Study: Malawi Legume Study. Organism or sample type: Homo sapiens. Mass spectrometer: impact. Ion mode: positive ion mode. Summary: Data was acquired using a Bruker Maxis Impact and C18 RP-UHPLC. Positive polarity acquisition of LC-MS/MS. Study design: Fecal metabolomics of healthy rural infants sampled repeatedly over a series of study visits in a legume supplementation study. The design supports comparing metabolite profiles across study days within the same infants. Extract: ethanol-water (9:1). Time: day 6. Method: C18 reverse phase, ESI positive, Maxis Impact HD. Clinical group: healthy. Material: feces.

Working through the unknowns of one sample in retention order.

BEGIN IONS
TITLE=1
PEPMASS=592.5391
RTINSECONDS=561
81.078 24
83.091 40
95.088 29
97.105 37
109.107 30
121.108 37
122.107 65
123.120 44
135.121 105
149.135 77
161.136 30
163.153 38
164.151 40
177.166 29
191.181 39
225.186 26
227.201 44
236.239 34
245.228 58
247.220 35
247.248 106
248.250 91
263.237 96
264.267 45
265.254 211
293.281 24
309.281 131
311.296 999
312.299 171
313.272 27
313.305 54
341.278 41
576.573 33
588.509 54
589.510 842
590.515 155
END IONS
Ion formula probably C38H71O4+. The selected precursor is its M+1 isotope peak.

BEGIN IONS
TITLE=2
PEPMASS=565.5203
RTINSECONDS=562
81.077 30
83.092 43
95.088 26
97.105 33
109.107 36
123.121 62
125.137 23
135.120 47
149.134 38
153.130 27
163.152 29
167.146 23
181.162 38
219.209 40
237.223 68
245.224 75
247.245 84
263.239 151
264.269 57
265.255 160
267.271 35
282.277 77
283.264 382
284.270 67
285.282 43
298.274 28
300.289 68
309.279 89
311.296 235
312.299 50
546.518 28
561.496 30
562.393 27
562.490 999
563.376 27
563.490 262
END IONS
Ion formula C36H69O4+; adduct and structure open. Some main peaks are unassigned, so the spectrum may be mixed.

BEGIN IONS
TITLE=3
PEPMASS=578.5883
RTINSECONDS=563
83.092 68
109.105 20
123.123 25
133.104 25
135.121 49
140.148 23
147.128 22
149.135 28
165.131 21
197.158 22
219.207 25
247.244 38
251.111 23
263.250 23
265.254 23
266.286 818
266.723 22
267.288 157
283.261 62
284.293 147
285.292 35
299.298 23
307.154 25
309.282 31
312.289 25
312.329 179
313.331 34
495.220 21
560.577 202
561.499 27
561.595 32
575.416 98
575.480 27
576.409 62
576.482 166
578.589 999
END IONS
Ion formula probably C38H76NO2+. A better scan would help confirm this.
Peak assignments: 247.244 C18H31+ | 266.286 C18H36N+ | 283.261 C18H35O2+ | 284.293 C18H38NO+ | 560.577 C38H74NO+ loss of H2O | 578.589 C38H76NO2+ precursor

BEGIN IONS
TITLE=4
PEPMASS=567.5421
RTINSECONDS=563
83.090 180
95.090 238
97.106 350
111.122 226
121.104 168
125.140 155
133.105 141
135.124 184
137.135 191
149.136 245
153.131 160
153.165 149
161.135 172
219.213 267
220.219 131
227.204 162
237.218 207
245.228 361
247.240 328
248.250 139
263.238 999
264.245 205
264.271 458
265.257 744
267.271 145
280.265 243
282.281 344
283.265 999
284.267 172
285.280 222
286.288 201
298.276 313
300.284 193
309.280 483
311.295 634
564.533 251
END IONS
By mass alone: 153.165 C11H21+.

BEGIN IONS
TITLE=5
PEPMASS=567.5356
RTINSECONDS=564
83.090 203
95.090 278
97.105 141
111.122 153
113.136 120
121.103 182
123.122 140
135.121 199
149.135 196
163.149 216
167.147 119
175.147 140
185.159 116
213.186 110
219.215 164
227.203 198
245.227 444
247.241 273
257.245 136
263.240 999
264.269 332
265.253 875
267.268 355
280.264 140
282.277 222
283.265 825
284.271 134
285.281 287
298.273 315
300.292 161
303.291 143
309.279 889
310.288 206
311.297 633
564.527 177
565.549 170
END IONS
Ion formula C36H71O4+; adduct and structure open.

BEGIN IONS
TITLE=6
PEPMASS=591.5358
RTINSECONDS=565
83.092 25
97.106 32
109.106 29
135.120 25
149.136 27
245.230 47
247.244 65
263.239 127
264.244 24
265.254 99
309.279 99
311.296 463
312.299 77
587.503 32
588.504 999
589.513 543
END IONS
Ion formula C38H71O4+; adduct and structure open. A better scan would help confirm this. Some main peaks are unassigned, so the spectrum may be mixed.

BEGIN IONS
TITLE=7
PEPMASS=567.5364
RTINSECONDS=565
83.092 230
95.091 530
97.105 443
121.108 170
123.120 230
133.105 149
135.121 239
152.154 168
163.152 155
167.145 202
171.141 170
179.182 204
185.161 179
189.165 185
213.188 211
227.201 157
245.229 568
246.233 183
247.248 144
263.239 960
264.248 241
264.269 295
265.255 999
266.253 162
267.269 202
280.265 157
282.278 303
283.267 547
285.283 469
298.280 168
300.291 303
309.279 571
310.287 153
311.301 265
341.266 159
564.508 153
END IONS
Ion formula probably C36H71O4+. A better scan would help confirm this. Some main peaks are unassigned, so the spectrum may be mixed.

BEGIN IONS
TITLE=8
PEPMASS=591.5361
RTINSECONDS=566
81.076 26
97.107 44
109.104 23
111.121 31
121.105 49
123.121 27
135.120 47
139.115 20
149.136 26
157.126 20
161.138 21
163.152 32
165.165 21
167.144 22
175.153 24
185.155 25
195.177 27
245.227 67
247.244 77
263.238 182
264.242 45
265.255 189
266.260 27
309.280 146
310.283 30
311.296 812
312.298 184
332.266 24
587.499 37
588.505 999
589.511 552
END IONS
Ion formula C38H71O4+; adduct and structure open. A better scan would help confirm this. Some main peaks are unassigned, so the spectrum may be mixed.

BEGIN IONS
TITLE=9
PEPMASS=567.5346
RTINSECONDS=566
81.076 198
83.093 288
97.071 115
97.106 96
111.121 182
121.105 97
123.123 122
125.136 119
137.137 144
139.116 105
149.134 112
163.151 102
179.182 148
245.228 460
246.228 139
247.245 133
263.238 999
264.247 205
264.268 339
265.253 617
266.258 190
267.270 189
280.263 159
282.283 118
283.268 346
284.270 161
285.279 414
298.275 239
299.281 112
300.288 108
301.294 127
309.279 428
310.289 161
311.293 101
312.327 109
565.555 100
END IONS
Ion formula C36H71O4+; adduct and structure open.

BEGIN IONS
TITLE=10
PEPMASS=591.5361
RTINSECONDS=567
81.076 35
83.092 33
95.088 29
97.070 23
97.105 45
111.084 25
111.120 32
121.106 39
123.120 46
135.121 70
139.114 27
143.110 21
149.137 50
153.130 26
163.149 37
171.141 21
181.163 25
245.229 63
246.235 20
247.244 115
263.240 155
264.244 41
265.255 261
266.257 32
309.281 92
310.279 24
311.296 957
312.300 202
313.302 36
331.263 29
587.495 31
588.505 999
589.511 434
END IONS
Ion formula C38H71O4+; adduct and structure open. A better scan would help confirm this.

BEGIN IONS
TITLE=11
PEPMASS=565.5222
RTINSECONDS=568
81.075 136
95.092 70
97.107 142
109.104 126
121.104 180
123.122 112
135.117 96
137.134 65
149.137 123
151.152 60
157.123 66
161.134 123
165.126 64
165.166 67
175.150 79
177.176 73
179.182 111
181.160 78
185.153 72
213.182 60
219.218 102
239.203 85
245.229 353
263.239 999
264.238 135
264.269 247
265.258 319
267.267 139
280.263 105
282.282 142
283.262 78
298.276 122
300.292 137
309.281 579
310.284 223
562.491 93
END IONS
Ion formula C36H69O4+; adduct and structure open. Some main peaks are unassigned, so the spectrum may be mixed.

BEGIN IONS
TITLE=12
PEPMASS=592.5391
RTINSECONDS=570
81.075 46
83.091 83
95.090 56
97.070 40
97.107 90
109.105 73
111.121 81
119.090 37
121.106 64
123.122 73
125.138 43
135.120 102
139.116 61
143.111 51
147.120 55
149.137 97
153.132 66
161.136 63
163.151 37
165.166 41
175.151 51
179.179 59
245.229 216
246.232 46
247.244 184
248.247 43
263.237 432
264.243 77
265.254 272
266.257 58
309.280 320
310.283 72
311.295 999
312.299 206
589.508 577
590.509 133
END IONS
Ion formula probably C38H71O4+. The selected precursor is its M+1 isotope peak.

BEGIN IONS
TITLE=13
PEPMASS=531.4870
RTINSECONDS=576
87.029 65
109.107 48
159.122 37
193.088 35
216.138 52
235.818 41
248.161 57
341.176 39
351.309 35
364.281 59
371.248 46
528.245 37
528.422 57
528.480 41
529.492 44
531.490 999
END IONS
Ion formula C32H64N2NaO2+; adduct and structure open. This ion alone may not settle the call.

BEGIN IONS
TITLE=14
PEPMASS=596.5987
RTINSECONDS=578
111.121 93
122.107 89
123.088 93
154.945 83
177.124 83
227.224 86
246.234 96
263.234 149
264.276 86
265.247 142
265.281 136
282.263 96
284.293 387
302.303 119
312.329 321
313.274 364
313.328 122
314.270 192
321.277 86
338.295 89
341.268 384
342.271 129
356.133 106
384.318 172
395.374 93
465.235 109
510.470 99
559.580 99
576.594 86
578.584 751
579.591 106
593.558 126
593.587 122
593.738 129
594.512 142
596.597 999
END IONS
Ion formula probably C38H78NO3+.

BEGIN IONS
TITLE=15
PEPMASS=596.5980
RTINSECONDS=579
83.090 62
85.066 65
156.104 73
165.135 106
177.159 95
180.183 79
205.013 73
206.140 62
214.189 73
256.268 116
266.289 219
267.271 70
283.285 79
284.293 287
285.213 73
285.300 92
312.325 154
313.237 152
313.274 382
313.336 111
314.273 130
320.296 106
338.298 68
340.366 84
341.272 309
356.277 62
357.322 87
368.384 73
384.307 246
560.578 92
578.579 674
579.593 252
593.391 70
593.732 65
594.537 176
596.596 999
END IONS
Ion formula C38H78NO3+; adduct and structure open.

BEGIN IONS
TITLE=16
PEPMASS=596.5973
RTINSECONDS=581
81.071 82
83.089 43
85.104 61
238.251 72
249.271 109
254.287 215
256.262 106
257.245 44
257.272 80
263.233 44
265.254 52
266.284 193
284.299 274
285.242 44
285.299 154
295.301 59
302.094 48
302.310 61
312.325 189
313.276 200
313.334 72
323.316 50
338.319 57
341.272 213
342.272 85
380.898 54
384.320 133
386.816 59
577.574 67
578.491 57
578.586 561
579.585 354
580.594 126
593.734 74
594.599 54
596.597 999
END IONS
Likely formula C38H77NO3 ([M+H]+, ion C38H78NO3+).
